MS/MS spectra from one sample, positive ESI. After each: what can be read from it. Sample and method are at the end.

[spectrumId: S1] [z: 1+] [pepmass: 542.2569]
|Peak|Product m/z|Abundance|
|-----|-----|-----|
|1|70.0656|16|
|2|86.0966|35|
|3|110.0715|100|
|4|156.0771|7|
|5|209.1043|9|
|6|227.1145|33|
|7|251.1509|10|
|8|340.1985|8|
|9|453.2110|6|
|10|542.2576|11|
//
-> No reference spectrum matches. Candidate ion formulas, none certain: C21H40N3O13+ 0.18. By mass alone: 156.0771 C6H10N3O2+, 110.0715 C5H8N3+, 86.0966 C5H12N+, 70.0656 C4H8N+. Often a marker: 110.0715 (histidine immonium), 86.0966 (leucine or isoleucine immonium), 70.0656 (proline immonium); isomers are possible. RT 143 s.

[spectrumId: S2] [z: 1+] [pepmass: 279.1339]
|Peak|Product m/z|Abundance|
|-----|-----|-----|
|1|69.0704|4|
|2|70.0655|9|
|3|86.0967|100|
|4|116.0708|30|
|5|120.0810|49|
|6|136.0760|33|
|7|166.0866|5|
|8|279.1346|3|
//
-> Ion formula probably C14H19N2O4+. Class: Carboxylic acids and derivatives. This scan alone may not settle the call. Estimated probability 0.78. RT 145 s.
Assigned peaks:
- 69.0704 = C5H9+
- 70.0655 = C4H8N+
- 86.0967 = C5H12N+
- 116.0708 = C5H10NO2+
- 136.0760 = C8H10NO+
- 166.0866 = C9H12NO2+
- 279.1346 = precursor
Ranked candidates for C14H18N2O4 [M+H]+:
- prolyltyrosine, O=C(O)C(Cc1ccc(O)cc1)NC(=O)C1CCCN1: 0.32
- none of these: 0.68

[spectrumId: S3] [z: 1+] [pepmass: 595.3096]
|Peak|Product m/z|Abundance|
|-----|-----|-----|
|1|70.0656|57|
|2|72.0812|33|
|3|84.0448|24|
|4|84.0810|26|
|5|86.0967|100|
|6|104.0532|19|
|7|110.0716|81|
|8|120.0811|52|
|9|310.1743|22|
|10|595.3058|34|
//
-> Likely formula C27H42N6O9 ([M+H]+, ion C27H43N6O9+). This scan alone may not settle the call. Estimated probability 0.79. RT 159 s.
Assigned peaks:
- 70.0656 = C4H8N+
- 72.0812 = C4H10N+
- 84.0448 = C4H6NO+
- 84.0810 = C5H10N+
- 86.0967 = C5H12N+
- 110.0716 = C5H8N3+
- 595.3058 = precursor

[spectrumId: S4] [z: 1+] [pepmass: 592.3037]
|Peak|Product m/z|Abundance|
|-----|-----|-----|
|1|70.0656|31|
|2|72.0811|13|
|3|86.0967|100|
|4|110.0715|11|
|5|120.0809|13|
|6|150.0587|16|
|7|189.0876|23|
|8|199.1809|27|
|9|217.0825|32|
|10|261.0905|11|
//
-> Ion formula probably C25H43N7NaO8+. This ion alone may not settle the call. Estimated probability 0.64. RT 159 s.
Assigned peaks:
- 70.0656 = C4H8N+
- 72.0811 = C4H10N+
- 86.0967 = C5H12N+
- 110.0715 = C5H8N3+
- 189.0876 = C7H13N2O4+
- 199.1809 = C11H23N2O+
- 217.0825 = C8H13N2O5+

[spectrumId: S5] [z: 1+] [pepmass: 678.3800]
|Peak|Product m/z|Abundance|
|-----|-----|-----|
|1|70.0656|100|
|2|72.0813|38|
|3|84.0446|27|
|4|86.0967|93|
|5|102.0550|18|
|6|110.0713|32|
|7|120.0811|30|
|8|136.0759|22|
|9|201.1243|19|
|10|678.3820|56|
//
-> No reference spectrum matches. Formula: undetermined. By mass alone: 110.0713 C5H8N3+, 102.0550 C4H8NO2+, 86.0967 C5H12N+, 84.0446 C4H6NO+, 72.0813 C4H10N+, 70.0656 C4H8N+. Often a marker: 110.0713 (histidine immonium), 86.0967 (leucine or isoleucine immonium), 84.0446 (glutamate or glutamine fragment); isomers are possible. RT 160 s.

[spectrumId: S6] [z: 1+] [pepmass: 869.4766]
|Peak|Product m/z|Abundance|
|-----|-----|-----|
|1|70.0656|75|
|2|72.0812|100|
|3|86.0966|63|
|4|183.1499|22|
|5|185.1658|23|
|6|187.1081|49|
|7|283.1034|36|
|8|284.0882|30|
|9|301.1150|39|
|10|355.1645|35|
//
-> Likely formula C38H64N10O13 ([M+H]+, ion C38H65N10O13+). Class: Polypeptides. This scan alone may not settle the call. Estimated probability 0.86. RT 162 s.
Assigned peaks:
- 70.0656 = C4H8N+
- 72.0812 = C4H10N+
- 86.0966 = C5H12N+
- 183.1499 = C10H19N2O+
- 185.1658 = C10H21N2O+
- 187.1081 = C8H15N2O3+
Ranked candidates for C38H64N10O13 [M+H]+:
- CC(C)CC(NC(=O)C1CCCN1C(=O)C(C)NC(=O)C(CCC(=O)O)NC(=O)C(N)C(C)O)C(=O)NC(CC(N)=O)C(=O)N1CCCC1C(=O)NC(CCCCN)C(=O)O: 0.28
- none of these: 0.72

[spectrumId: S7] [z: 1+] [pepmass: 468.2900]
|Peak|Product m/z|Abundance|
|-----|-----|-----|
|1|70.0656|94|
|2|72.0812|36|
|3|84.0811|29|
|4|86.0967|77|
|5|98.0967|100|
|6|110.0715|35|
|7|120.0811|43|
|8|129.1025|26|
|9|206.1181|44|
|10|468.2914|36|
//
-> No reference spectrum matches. Candidate ion formulas, none certain: C24H42N3O4S+ 0.24. By mass alone: 110.0715 C5H8N3+, 98.0967 C6H12N+, 86.0967 C5H12N+, 84.0811 C5H10N+, 72.0812 C4H10N+, 70.0656 C4H8N+. Often a marker: 110.0715 (histidine immonium), 86.0967 (leucine or isoleucine immonium), 84.0811 (lysine or pipecolate immonium); isomers are possible. RT 163 s.

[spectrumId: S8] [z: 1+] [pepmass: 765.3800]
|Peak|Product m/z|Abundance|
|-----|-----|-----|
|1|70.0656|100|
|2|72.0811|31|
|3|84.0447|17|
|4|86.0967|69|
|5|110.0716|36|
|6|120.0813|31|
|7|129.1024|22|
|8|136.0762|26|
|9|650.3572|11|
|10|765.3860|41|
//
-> Likely formula C32H54N8O12 ([M+Na]+, ion C32H54N8NaO12+). This ion alone may not settle the call. Estimated probability 0.71. RT 172 s.
Assigned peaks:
- 70.0656 = C4H8N+
- 72.0811 = C4H10N+
- 84.0447 = C4H6NO+
- 86.0967 = C5H12N+
- 110.0716 = C5H8N3+
- 136.0762 = C8H10NO+
- 765.3860 = precursor

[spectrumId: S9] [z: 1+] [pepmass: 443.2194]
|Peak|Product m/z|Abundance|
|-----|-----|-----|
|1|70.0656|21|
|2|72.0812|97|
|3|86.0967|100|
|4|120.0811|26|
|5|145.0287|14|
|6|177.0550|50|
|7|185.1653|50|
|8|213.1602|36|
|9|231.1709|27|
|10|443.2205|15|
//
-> Ion formula probably C24H31N2O6+. Estimated probability 0.66. RT 188 s.
Assigned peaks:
- 70.0656 = C4H8N+
- 72.0812 = C4H10N+
- 86.0967 = C5H12N+
- 145.0287 = C9H5O2+
- 177.0550 = C10H9O3+
- 185.1653 = C10H21N2O+
- 213.1602 = C11H21N2O2+
- 231.1709 = C11H23N2O3+
- 443.2205 = precursor

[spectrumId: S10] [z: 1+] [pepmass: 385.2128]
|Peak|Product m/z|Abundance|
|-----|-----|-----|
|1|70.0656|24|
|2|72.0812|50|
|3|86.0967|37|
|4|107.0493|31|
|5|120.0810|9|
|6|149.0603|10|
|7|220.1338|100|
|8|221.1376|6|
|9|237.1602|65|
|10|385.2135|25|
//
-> Ion formula probably C22H29N2O4+. Estimated probability 0.81. RT 191 s.
Assigned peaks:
- 70.0656 = C4H8N+
- 72.0812 = C4H10N+
- 86.0967 = C5H12N+
- 107.0493 = C7H7O+
- 149.0603 = C9H9O2+
- 220.1338 = C13H18NO2+
- 237.1602 = C13H21N2O2+
- 385.2135 = precursor

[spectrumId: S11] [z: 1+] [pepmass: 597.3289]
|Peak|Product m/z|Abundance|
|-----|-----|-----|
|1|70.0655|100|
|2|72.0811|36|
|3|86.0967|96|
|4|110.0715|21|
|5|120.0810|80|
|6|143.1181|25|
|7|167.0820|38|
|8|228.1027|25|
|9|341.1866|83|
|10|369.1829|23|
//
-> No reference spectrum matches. Formula: undetermined. By mass alone: 167.0820 C8H11N2O2+, 143.1181 C7H15N2O+, 110.0715 C5H8N3+, 86.0967 C5H12N+, 72.0811 C4H10N+, 70.0655 C4H8N+. Often a marker: 110.0715 (histidine immonium), 86.0967 (leucine or isoleucine immonium), 70.0655 (proline immonium); isomers are possible. RT 204 s.

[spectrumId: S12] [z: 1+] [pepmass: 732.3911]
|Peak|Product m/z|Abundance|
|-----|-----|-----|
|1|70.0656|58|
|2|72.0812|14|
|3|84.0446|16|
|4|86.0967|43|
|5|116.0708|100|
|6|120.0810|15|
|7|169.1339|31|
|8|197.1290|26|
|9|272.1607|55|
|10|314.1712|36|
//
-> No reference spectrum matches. Formula: undetermined. By mass alone: 169.1339 C9H17N2O+, 116.0708 C5H10NO2+, 86.0967 C5H12N+, 84.0446 C4H6NO+, 72.0812 C4H10N+, 70.0656 C4H8N+. Often a marker: 86.0967 (leucine or isoleucine immonium), 84.0446 (glutamate or glutamine fragment), 70.0656 (proline immonium); isomers are possible. RT 208 s.

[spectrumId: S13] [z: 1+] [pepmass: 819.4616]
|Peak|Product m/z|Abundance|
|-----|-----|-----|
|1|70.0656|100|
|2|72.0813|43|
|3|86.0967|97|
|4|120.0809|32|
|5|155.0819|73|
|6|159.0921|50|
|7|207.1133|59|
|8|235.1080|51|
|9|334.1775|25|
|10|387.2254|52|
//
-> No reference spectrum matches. Formula: undetermined. By mass alone: 159.0921 C10H11N2+, 155.0819 C7H11N2O2+, 86.0967 C5H12N+, 72.0813 C4H10N+, 70.0656 C4H8N+. Often a marker: 159.0921 (tryptophan immonium), 86.0967 (leucine or isoleucine immonium), 70.0656 (proline immonium); isomers are possible. RT 209 s.

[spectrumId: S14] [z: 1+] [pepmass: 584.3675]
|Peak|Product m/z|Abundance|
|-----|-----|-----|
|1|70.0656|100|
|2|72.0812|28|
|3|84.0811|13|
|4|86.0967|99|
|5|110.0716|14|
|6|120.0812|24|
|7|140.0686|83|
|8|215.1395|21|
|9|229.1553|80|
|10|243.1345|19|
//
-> Ion formula probably C28H50N5O8+. Estimated probability 0.71. RT 210 s.
Assigned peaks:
- 70.0656 = C4H8N+
- 72.0812 = C4H10N+
- 84.0811 = C5H10N+
- 86.0967 = C5H12N+
- 110.0716 = C5H8N3+
- 215.1395 = C10H19N2O3+
- 229.1553 = C11H21N2O3+
- 243.1345 = C11H19N2O4+

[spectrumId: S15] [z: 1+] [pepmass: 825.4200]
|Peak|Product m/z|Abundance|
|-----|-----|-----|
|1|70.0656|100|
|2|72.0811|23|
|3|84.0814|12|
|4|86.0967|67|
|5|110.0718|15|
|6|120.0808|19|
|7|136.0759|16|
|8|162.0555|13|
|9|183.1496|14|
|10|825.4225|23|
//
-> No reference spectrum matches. Formula: undetermined. By mass alone: 86.0967 C5H12N+, 84.0814 C5H10N+, 72.0811 C4H10N+, 70.0656 C4H8N+. Often a marker: 86.0967 (leucine or isoleucine immonium), 70.0656 (proline immonium); isomers are possible. RT 211 s.

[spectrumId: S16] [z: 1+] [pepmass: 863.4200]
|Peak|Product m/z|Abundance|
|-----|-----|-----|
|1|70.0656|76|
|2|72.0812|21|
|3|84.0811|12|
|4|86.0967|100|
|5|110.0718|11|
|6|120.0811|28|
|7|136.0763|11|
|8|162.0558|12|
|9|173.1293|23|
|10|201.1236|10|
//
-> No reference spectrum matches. Formula: undetermined. By mass alone: 136.0763 C8H10NO+, 86.0967 C5H12N+, 84.0811 C5H10N+, 72.0812 C4H10N+, 70.0656 C4H8N+. Often a marker: 86.0967 (leucine or isoleucine immonium), 70.0656 (proline immonium); isomers are possible. RT 211 s.

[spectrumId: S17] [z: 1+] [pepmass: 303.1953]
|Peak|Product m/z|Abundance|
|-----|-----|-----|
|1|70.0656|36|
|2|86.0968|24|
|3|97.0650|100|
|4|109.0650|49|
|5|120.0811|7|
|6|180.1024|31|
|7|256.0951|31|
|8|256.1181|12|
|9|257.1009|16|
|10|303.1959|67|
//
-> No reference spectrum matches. Formula: undetermined. By mass alone: 109.0650 C7H9O+, 97.0650 C6H9O+, 86.0968 C5H12N+, 70.0656 C4H8N+. Often a marker: 86.0968 (leucine or isoleucine immonium), 70.0656 (proline immonium); isomers are possible. RT 212 s.

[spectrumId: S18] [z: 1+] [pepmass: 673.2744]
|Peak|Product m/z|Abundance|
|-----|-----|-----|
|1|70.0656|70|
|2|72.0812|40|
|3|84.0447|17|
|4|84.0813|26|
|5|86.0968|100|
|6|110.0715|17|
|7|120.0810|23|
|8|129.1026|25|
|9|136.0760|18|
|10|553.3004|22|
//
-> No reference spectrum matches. Formula: undetermined. By mass alone: 136.0760 C8H10NO+, 110.0715 C5H8N3+, 86.0968 C5H12N+, 84.0813 C5H10N+, 84.0447 C4H6NO+, 72.0812 C4H10N+, 70.0656 C4H8N+. Often a marker: 136.0760 (tyrosine immonium), 110.0715 (histidine immonium), 86.0968 (leucine or isoleucine immonium); isomers are possible. RT 213 s.

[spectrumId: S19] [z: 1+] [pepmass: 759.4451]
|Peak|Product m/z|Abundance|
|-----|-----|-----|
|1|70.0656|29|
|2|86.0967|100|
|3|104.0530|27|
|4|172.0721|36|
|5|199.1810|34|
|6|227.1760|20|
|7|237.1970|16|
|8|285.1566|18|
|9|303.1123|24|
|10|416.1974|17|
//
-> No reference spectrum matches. Formula: undetermined. By mass alone: 86.0967 C5H12N+, 70.0656 C4H8N+. Often a marker: 86.0967 (leucine or isoleucine immonium), 70.0656 (proline immonium); isomers are possible. RT 213 s.

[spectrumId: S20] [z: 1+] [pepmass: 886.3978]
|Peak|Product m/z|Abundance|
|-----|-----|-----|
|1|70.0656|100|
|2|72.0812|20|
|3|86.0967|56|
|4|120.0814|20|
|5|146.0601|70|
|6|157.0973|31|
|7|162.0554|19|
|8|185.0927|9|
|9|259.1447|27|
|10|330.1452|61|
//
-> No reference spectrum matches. Formula: undetermined. By mass alone: 86.0967 C5H12N+, 72.0812 C4H10N+, 70.0656 C4H8N+. Often a marker: 86.0967 (leucine or isoleucine immonium), 70.0656 (proline immonium); isomers are possible. RT 214 s.

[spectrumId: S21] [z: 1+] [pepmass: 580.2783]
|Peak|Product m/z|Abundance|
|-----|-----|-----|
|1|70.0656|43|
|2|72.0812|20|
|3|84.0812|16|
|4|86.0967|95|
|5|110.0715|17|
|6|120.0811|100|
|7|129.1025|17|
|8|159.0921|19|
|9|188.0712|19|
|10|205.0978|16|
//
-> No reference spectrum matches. Formula: undetermined. By mass alone: 159.0921 C10H11N2+, 110.0715 C5H8N3+, 86.0967 C5H12N+, 84.0812 C5H10N+, 72.0812 C4H10N+, 70.0656 C4H8N+. Often a marker: 159.0921 (tryptophan immonium), 110.0715 (histidine immonium), 86.0967 (leucine or isoleucine immonium); isomers are possible. RT 217 s.

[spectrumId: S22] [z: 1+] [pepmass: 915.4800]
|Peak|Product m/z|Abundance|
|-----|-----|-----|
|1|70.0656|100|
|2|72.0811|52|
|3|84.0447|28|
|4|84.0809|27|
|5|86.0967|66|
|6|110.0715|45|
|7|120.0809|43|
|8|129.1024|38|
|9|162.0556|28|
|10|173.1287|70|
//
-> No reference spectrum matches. Formula: undetermined. By mass alone: 110.0715 C5H8N3+, 86.0967 C5H12N+, 84.0809 C5H10N+, 84.0447 C4H6NO+, 72.0811 C4H10N+, 70.0656 C4H8N+. Often a marker: 110.0715 (histidine immonium), 86.0967 (leucine or isoleucine immonium), 84.0809 (lysine or pipecolate immonium); isomers are possible. RT 218 s.

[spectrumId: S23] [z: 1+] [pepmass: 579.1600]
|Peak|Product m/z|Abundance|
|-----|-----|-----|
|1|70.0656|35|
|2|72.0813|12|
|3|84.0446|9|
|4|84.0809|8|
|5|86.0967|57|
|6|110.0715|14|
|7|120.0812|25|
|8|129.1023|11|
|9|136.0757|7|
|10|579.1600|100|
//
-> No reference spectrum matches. Formula: undetermined. By mass alone: 110.0715 C5H8N3+, 86.0967 C5H12N+, 84.0809 C5H10N+, 84.0446 C4H6NO+, 72.0813 C4H10N+, 70.0656 C4H8N+. Often a marker: 110.0715 (histidine immonium), 86.0967 (leucine or isoleucine immonium), 84.0446 (glutamate or glutamine fragment); isomers are possible. RT 219 s.

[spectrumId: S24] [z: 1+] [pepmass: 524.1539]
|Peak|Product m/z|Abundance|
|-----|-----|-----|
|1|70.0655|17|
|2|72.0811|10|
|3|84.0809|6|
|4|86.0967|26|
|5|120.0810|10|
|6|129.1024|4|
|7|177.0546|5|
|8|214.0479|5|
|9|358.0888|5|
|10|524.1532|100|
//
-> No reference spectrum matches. Candidate ion formulas, none certain: C19H30N3O12S+ 0.14. By mass alone: 86.0967 C5H12N+, 84.0809 C5H10N+, 72.0811 C4H10N+, 70.0655 C4H8N+. Often a marker: 86.0967 (leucine or isoleucine immonium), 84.0809 (lysine or pipecolate immonium), 70.0655 (proline immonium); isomers are possible. RT 224 s.

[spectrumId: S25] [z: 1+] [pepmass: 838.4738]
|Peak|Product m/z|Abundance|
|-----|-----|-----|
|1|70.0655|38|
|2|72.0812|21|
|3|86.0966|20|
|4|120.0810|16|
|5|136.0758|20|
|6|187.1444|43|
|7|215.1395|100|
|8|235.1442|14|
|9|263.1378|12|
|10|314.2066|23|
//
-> Likely formula C43H63N7O10 ([M+H]+, ion C43H64N7O10+). Class: Carboxylic acids and derivatives. Estimated probability 0.73. RT 224 s.
Assigned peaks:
- 70.0655 = C4H8N+
- 72.0812 = C4H10N+
- 86.0966 = C5H12N+
- 136.0758 = C8H10NO+
- 187.1444 = C9H19N2O2+
- 215.1395 = C10H19N2O3+
- 235.1442 = C13H19N2O2+

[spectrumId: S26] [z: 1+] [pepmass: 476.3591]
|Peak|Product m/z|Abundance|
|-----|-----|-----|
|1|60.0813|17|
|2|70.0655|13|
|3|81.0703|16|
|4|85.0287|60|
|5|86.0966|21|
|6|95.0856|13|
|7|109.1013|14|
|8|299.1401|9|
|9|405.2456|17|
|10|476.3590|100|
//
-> A weak lead: CAR 18:0;O3, C25H49NO7, [M+H]+. Estimated probability 0.57. RT 225 s.
Assigned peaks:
- 60.0813 = C3H10N+
- 70.0655 = C4H8N+
- 81.0703 = C6H9+
- 85.0287 = C4H5O2+
- 86.0966 = C5H12N+
- 95.0856 = C7H11+
- 109.1013 = C8H13+
- 476.3590 = precursor

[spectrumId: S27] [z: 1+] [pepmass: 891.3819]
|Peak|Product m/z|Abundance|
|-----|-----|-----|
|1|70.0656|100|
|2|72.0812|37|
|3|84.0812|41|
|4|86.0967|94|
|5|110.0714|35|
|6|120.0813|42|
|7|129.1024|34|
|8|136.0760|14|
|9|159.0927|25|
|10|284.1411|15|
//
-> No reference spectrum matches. Formula: undetermined. By mass alone: 136.0760 C8H10NO+, 110.0714 C5H8N3+, 86.0967 C5H12N+, 84.0812 C5H10N+, 72.0812 C4H10N+, 70.0656 C4H8N+. Often a marker: 110.0714 (histidine immonium), 86.0967 (leucine or isoleucine immonium), 84.0812 (lysine or pipecolate immonium); isomers are possible. RT 227 s.

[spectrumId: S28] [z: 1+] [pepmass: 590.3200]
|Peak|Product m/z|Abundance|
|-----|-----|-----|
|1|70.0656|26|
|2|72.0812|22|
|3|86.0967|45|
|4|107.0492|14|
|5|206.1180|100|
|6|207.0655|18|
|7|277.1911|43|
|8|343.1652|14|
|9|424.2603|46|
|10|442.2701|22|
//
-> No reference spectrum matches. Formula: undetermined. By mass alone: 86.0967 C5H12N+, 72.0812 C4H10N+, 70.0656 C4H8N+. Often a marker: 86.0967 (leucine or isoleucine immonium), 70.0656 (proline immonium); isomers are possible. RT 229 s.

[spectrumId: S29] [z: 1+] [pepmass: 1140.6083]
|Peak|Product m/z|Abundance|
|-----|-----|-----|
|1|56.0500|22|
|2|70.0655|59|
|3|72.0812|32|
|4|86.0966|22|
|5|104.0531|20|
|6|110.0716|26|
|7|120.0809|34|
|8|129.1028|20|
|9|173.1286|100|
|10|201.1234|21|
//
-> Ion formula probably C56H83N11NaO13+. This ion alone may not settle the call. Estimated probability 0.76. RT 229 s.
Assigned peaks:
- 56.0500 = C3H6N+
- 70.0655 = C4H8N+
- 72.0812 = C4H10N+
- 86.0966 = C5H12N+
- 110.0716 = C5H8N3+
- 173.1286 = C8H17N2O2+
- 201.1234 = C9H17N2O3+

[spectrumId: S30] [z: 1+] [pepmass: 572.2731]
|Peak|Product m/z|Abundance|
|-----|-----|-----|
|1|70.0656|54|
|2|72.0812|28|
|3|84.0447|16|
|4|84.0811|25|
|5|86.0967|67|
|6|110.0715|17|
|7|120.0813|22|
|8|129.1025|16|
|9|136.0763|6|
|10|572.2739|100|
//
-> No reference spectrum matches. Formula: undetermined. By mass alone: 136.0763 C8H10NO+, 110.0715 C5H8N3+, 86.0967 C5H12N+, 84.0811 C5H10N+, 84.0447 C4H6NO+, 72.0812 C4H10N+, 70.0656 C4H8N+. Often a marker: 110.0715 (histidine immonium), 86.0967 (leucine or isoleucine immonium), 84.0811 (lysine or pipecolate immonium); isomers are possible. RT 230 s.

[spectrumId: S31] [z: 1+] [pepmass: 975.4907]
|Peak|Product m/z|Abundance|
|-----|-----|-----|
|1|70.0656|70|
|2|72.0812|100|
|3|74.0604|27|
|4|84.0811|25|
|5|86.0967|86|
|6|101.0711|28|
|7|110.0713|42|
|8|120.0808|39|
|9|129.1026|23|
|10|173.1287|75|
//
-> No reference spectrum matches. Formula: undetermined. By mass alone: 110.0713 C5H8N3+, 101.0711 C4H9N2O+, 86.0967 C5H12N+, 84.0811 C5H10N+, 74.0604 C3H8NO+, 72.0812 C4H10N+, 70.0656 C4H8N+. Often a marker: 110.0713 (histidine immonium), 86.0967 (leucine or isoleucine immonium), 84.0811 (lysine or pipecolate immonium); isomers are possible. RT 231 s.

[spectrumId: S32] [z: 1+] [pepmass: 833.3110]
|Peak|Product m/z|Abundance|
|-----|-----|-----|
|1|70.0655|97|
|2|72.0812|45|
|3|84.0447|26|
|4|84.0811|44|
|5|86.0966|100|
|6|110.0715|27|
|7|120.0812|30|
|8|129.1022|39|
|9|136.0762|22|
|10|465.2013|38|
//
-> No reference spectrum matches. Formula: undetermined. By mass alone: 136.0762 C8H10NO+, 110.0715 C5H8N3+, 86.0966 C5H12N+, 84.0811 C5H10N+, 84.0447 C4H6NO+, 72.0812 C4H10N+, 70.0655 C4H8N+. Often a marker: 136.0762 (tyrosine immonium), 110.0715 (histidine immonium), 86.0966 (leucine or isoleucine immonium); isomers are possible. RT 232 s.

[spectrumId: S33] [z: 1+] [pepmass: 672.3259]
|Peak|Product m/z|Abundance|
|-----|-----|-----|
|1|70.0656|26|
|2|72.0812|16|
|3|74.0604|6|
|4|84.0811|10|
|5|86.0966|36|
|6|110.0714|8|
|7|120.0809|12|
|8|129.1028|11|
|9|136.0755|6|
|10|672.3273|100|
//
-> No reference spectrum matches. Formula: undetermined. By mass alone: 110.0714 C5H8N3+, 86.0966 C5H12N+, 84.0811 C5H10N+, 74.0604 C3H8NO+, 72.0812 C4H10N+, 70.0656 C4H8N+. Often a marker: 110.0714 (histidine immonium), 86.0966 (leucine or isoleucine immonium), 84.0811 (lysine or pipecolate immonium); isomers are possible. RT 233 s.

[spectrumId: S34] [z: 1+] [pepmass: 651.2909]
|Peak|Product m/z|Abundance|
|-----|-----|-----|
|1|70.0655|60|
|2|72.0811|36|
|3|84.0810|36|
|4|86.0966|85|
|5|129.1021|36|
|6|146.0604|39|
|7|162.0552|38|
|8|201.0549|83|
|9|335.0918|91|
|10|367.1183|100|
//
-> Ion formula probably C35H43N2O10+. Estimated probability 0.76. RT 237 s.
Assigned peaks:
- 70.0655 = C4H8N+
- 72.0811 = C4H10N+
- 84.0810 = C5H10N+
- 86.0966 = C5H12N+
- 146.0604 = C9H8NO+
- 162.0552 = C9H8NO2+
- 201.0549 = C12H9O3+
- 335.0918 = C20H15O5+
- 367.1183 = C21H19O6+

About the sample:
Species: Mus musculus
Mass spectrometer: Q Exactive
Preparation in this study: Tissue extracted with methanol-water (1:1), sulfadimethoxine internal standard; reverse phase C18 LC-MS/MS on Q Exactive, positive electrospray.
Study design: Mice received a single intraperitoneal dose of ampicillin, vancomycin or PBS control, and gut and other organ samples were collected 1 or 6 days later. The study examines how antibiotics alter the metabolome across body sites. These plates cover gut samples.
Run details: material: colon; method: reverse phase C18, positive ESI, Q Exactive; extract: methanol-water (1:1)
Study: ABX 3D Mouse Plates 1-16
Keywords: 3DMouse
